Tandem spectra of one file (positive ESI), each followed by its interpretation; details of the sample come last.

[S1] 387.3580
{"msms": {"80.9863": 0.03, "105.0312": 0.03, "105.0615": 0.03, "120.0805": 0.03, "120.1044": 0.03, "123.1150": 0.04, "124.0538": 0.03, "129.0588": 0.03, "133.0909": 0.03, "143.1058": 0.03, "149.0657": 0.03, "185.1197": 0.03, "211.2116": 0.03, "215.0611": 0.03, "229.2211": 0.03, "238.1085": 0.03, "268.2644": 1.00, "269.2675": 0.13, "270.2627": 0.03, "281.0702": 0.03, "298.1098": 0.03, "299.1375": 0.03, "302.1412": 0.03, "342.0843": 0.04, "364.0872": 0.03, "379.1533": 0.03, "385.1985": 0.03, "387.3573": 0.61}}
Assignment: Ion formula probably C22H47N2O3+. tR 296 s.
Peaks:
  268.2644 C17H34NO+
  387.3573 C22H47N2O3+ (precursor)
Ranked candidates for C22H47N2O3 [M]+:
  CCCCCCCCCCCCCC(=O)NCCC[N+](C)(C)CC(O)CO, p=10%
  none of these, p=90%

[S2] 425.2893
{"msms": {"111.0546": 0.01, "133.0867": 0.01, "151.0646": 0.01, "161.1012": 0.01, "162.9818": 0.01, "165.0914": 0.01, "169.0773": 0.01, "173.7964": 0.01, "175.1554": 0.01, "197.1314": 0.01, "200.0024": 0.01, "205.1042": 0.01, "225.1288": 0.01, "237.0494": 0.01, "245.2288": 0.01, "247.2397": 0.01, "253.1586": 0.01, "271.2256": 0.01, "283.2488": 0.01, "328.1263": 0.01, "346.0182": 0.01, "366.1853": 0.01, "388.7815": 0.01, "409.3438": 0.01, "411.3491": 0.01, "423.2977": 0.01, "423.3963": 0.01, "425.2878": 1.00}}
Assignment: Ion formula probably C22H42NaO6+. A better scan would help confirm this. tR 437 s.

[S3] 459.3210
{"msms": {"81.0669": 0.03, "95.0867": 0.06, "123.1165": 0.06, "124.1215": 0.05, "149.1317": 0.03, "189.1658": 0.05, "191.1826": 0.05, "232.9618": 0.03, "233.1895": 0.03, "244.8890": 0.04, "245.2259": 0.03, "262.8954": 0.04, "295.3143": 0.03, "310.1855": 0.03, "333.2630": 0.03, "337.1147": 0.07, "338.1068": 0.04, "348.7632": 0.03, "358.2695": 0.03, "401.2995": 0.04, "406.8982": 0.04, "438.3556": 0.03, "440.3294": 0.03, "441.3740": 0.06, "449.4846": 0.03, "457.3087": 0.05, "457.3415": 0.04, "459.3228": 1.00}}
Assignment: Ion formula probably C30H44NaO2+. Another ion of the same compound would help confirm this. tR 478 s.

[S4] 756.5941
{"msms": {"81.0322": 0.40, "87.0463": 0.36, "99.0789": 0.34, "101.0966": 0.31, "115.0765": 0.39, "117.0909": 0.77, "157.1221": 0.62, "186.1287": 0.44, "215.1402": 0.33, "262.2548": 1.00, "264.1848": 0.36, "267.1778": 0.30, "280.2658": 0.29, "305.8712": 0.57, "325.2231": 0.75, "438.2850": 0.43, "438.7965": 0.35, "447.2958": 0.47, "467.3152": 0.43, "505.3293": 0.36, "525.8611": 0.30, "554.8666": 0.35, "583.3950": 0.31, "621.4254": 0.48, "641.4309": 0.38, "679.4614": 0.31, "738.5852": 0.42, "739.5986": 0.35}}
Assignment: Losses from the precursor: H2O to 738.5852. Small ions: 117.0909 C6H13O2+, 101.0966 C6H13O+. No confident formula. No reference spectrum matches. tR 562 s.

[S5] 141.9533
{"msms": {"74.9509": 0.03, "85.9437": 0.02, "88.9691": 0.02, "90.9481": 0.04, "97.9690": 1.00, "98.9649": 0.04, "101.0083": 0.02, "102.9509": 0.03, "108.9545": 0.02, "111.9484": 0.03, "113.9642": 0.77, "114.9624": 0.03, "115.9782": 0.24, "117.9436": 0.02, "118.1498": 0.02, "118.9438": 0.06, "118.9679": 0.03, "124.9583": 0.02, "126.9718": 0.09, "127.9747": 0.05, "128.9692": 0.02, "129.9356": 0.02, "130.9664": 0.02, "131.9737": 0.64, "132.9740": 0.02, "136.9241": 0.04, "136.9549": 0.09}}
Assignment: Reads as inorganic or metal-containing ion. tR 674 s.

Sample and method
Species: Homo sapiens
MS platform: maXis
Preparation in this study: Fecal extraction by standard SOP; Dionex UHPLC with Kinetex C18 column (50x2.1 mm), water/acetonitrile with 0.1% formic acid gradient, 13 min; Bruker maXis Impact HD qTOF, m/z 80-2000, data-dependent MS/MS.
Material: feces
Dataset: Danone fermentation study
Keywords: fecal, fermentation, fermented foods
